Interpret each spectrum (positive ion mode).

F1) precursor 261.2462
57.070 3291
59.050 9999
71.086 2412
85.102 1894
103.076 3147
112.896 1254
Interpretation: Unknown. tR 1026 s. Energy setting: 35.

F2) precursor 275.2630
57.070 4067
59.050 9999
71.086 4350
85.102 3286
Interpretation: Unassigned. tR 1034 s. Energy setting: 35.

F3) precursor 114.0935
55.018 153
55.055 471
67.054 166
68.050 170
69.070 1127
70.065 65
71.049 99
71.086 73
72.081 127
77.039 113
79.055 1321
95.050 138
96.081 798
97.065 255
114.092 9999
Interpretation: Ion C6H12NO+, likely [M+H]+ of C6H11NO; structure open. tR 1034 s. Energy setting: 35.
Peak assignments: 55.018 C3H3O+ | 55.055 C4H7+ | 67.054 C5H7+ | 68.050 C4H6N+ | 69.070 C5H9+ | 70.065 C4H8N+ | 71.049 C4H7O+ | 71.086 C5H11+ | 72.081 C4H10N+ | 79.055 C6H7+ | 96.081 C6H10N+ | 97.065 C6H9O+ | 114.092 precursor

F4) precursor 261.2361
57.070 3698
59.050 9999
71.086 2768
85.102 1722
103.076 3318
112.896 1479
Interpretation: Unknown. tR 1035 s. Energy setting: 35.

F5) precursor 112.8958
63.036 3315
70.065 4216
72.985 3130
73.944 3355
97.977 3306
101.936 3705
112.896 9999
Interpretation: Likely inorganic or metal-containing ion. tR 1054 s. Energy setting: 35.

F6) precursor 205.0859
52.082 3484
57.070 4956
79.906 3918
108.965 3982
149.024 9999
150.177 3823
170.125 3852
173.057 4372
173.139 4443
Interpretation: The ion is C12H13O3+. Some main peaks are unassigned, so the spectrum may be mixed. tR 1181 s. Energy setting: 35.

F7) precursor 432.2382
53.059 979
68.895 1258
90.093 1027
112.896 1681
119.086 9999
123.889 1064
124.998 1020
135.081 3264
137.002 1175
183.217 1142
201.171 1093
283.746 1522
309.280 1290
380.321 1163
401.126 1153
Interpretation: Best ion formula, uncertain: C24H34NO6+. tR 1181 s. Energy setting: 35.
Peak assignments: 90.093 C4H12NO+ | 119.086 C9H11+ | 135.081 C9H11O+

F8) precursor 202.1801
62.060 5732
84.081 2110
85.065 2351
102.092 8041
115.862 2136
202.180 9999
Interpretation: Likely 4-Hydroxy-1-(2-hydroxyethyl)-2,2,6,6-tetramethylpiperidine, CC1(C)CC(O)CC(C)(C)N1CCO (C11H23NO2, [M+H]+). tR 1218 s. Energy setting: 35.
Peak assignments: 62.060 C2H8NO+ | 84.081 C5H10N+ tetrahydropyridinium (piperidine type) | 85.065 C5H9O+ | 102.092 C5H12NO+ | 202.180 precursor
Ranked candidates for C11H23NO2 [M+H]+: 4-Hydroxy-1-(2-hydroxyethyl)-2,2,6,6-tetramethylpiperidine, CC1(C)CC(O)CC(C)(C)N1CCO, p=0.74 | other, p=0.26

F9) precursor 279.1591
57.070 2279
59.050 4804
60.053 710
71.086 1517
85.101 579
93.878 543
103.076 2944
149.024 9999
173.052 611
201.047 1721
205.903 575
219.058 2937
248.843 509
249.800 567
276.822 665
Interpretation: Ion C16H23O4+, likely [M+H]+ of C16H22O4; structure open. Likely class: Benzene and substituted derivatives. The spectrum may be mixed. tR 1330 s. Energy setting: 35.
Peak assignments: 57.070 C4H9+ | 59.050 C3H7O+ | 71.086 C5H11+ | 85.101 C6H13+ | 103.076 C5H11O2+ | 149.024 C8H5O3+
Ranked candidates for C16H22O4 [M+H]+: Dibutyl phthalate, CCCCOC(=O)c1ccccc1C(=O)OCCCC, p=0.15 | Octyl hydrogen phthalate, CCCCCCCCOC(=O)c1ccccc1C(=O)O, p=0.06 | Diisobutyl phthalate, CC(C)COC(=O)c1ccccc1C(=O)OCC(C)C, p=0.04 | other, p=0.75

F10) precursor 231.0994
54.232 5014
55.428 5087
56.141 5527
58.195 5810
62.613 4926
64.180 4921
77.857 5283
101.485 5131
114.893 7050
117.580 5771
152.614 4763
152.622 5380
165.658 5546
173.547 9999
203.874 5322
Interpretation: The ion is C9H20KO4+. Another ion of the same compound would help confirm this. Some main peaks are unassigned, so the spectrum may be mixed. tR 1346 s. Energy setting: 35.

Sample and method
Sample origin: Vibrio cholerae
Instrument: Thermo Fusion Orbitrap
Sample: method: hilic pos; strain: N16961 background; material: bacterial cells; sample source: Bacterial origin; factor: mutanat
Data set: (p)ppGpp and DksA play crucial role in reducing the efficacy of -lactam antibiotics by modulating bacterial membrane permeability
